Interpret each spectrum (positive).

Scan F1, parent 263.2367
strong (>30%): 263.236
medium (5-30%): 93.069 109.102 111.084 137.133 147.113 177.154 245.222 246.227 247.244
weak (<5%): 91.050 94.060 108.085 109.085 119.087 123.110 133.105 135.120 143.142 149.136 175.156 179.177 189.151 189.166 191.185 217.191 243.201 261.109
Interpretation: The ion is C18H31O+. RT 7.4 min.

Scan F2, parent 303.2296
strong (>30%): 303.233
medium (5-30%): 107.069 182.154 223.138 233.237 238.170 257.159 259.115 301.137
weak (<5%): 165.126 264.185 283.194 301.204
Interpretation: The ion is C18H32NaO2+. Another ion of the same compound would help confirm this. RT 7.4 min.

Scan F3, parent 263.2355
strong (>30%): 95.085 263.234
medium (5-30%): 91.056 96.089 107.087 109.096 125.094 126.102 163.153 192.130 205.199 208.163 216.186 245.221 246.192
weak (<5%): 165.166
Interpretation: The ion is C18H31O+. This scan alone may not settle the call. RT 7.4 min.

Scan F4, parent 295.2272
strong (>30%): 189.112 277.216 [C18H29O2+] 295.225 [precursor]
medium (5-30%): 85.064 [C5H9O+] 93.071 [C7H9+] 95.091 97.103 [C7H13+] 99.082 [C6H11O+] 135.116 [C10H15+] 151.091 151.112 [C10H15O+] 163.112 [C11H15O+] 165.127 [C11H17O+] 179.146 185.129 241.194 [C18H25+] 249.224 [C17H29O+] 259.211 278.214 279.227 293.187 293.211
weak (<5%): 91.036 97.070 107.045 251.234 259.185 265.276
Interpretation: Ion C18H31O3+, likely [M+H]+ of C18H30O3; structure open. RT 7.4 min.

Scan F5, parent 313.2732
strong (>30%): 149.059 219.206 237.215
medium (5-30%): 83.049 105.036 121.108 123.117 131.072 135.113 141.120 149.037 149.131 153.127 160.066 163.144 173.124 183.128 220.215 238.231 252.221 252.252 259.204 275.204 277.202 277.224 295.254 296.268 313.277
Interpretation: Ion formula probably C19H37O3+. Some main peaks are unassigned, so the spectrum may be mixed. RT 7.4 min.

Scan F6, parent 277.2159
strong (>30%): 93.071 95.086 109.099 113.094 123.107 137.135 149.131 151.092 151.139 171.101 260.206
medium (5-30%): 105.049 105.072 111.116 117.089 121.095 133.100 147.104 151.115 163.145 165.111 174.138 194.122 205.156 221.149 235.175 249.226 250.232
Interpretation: Fragments with one fitting formula: 111.116 C8H15+, 93.071 C7H9+. RT 7.5 min.

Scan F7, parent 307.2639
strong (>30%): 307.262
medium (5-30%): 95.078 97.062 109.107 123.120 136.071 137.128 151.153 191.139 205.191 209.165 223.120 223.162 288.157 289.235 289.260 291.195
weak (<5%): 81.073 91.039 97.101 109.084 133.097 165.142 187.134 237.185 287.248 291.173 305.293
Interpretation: Ion formula probably C20H35O2+. This scan alone may not settle the call. RT 7.5 min.

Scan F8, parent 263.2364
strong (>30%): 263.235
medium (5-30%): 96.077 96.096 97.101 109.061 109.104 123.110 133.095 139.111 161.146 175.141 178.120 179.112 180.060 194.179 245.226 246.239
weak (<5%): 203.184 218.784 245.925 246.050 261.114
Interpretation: Ion formula probably C18H31O+. RT 7.6 min.

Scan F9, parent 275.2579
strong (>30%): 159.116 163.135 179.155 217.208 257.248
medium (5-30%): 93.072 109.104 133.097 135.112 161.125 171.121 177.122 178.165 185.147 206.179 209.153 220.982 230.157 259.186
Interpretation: Ion formula probably C16H35O3+. Another ion of the same compound would help confirm this. Some main peaks are unassigned, so the spectrum may be mixed. RT 7.6 min.

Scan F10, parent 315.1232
strong (>30%): 149.061 [C9H9O2+]
medium (5-30%): 105.035 [C7H5O+] 113.097 [C7H13O+] 150.058 219.214 245.241 265.233 278.226 313.224
weak (<5%): 105.017 106.032 123.125 138.147 159.057 163.154 165.132 189.097 199.130 201.129 [C14H17O+] 237.191 242.220 257.234 264.244 266.258 272.133 279.233 297.275 313.107
Interpretation: Tentatively Diethylene glycol dibenzoate, O=C(OCCOCCOC(=O)c1ccccc1)c1ccccc1 (C18H18O5, [M+H]+). RT 7.6 min.
Structure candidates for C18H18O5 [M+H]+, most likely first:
Diethylene glycol dibenzoate, O=C(OCCOCCOC(=O)c1ccccc1)c1ccccc1: 54%
other: 46%

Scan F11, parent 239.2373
strong (>30%): 81.072 83.087 [C6H11+] 85.101 [C6H13+] 95.086 [C7H11+] 97.103 [C7H13+] 109.100 [C8H13+] 123.119 239.239 [precursor]
medium (5-30%): 85.057 86.102 100.113 109.084 109.127 110.102 111.113 112.120 113.133 [C8H17+] 114.137 125.126 127.150 137.127 151.149 [C11H19+] 163.077 164.082 165.155 180.188 205.117
Interpretation: Ion C16H31O+, likely [M+H-H2O]+ of C16H32O2; structure open. This scan alone may not settle the call. RT 7.6 min.
Structure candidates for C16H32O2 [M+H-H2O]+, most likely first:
Palmitic acid, CCCCCCCCCCCCCCCC(=O)O: 42%
2,3-dimethyltetradecanoic acid, CCCCCCCCCCCC(C)C(C)C(=O)O: 3%
other: 55%

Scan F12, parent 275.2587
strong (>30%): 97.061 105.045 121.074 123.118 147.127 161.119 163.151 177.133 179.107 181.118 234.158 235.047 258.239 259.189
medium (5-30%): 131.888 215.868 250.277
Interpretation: Ion formula probably C16H35O3+. Another ion of the same compound would help confirm this. Some main peaks are unassigned, so the spectrum may be mixed. RT 7.6 min.

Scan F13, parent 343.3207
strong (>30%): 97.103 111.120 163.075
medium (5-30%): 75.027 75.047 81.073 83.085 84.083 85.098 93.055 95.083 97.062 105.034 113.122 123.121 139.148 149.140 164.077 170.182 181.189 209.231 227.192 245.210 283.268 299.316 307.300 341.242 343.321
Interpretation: Ion formula probably C21H43O3+. RT 7.6 min.

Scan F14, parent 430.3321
strong (>30%): 120.079 166.086 [C9H12NO2+] 430.337
medium (5-30%): 91.037 97.028 [C5H5O2+] 105.073 118.090 136.079 139.111 [C9H15O+] 143.104 154.095 163.115 167.091 168.091 184.175 197.141 277.217 [C18H29O2+] 281.258 428.300
weak (<5%): 131.038 137.053 145.083 166.172 192.162 221.113 292.174 306.169 384.272
Interpretation: Ion formula probably C27H44NO3+. RT 7.7 min.

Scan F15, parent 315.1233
strong (>30%): 149.061 [C9H9O2+]
medium (5-30%): 97.106 105.035 [C7H5O+] 125.090 135.120 149.000 150.048 183.136 185.093 188.082 200.123 202.113 222.181 241.183 246.182 279.228 280.242 295.205 295.233 297.183
weak (<5%): 106.036 150.065 172.105 204.797 251.173 296.830
Interpretation: Tentatively Diethylene glycol dibenzoate, O=C(OCCOCCOC(=O)c1ccccc1)c1ccccc1 (C18H18O5, [M+H]+). RT 7.7 min.
Structure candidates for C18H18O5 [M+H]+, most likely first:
Diethylene glycol dibenzoate, O=C(OCCOCCOC(=O)c1ccccc1)c1ccccc1: 63%
other: 37%

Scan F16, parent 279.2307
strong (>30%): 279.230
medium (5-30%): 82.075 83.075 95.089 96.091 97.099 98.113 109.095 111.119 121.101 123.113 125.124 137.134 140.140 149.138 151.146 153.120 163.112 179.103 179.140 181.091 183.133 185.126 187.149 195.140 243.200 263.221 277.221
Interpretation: The ion is C18H31O2+. This scan alone may not settle the call. RT 7.7 min.

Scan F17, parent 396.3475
strong (>30%): 132.103 [C6H14NO2+] 396.349 [precursor]
medium (5-30%): 86.093 93.069 [C7H9+] 113.050 125.062 239.154 265.256 350.348 378.319 394.270 394.347
weak (<5%): 86.068 109.103 [C8H13+] 133.106 150.082 174.089 175.148 [C13H19+] 198.133 245.100 277.151 277.296 293.185 335.345 350.277 351.342 370.316 394.209
Interpretation: Ion C24H46NO3+, likely [M+H]+ of C24H45NO3; structure open. Likely class: Carboxylic acids and derivatives. RT 7.7 min.

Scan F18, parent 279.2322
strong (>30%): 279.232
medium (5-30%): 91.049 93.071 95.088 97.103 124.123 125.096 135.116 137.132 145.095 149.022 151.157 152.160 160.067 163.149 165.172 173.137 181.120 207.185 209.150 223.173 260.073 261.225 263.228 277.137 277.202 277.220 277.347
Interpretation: The ion is C18H31O2+. This scan alone may not settle the call. RT 7.7 min.

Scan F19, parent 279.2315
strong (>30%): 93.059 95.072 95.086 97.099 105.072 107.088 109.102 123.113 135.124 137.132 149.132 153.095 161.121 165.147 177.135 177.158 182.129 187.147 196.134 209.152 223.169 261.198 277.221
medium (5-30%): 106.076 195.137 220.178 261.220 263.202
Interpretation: Neutral losses: H2O to 261.220, C4H8 to 223.169. Fragments with one fitting formula: 109.102 C8H13+, 97.099 C7H13+, 95.086 C7H11+. RT 7.7 min.

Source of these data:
Source given for the study: environmental samples
MS platform: maXis
Sample: setting: semi-arid steppe facility; method: reverse phase C18, positive ESI, maXis II; treatment: cadaver decomposition; material: soil swab near human cadaver
Title: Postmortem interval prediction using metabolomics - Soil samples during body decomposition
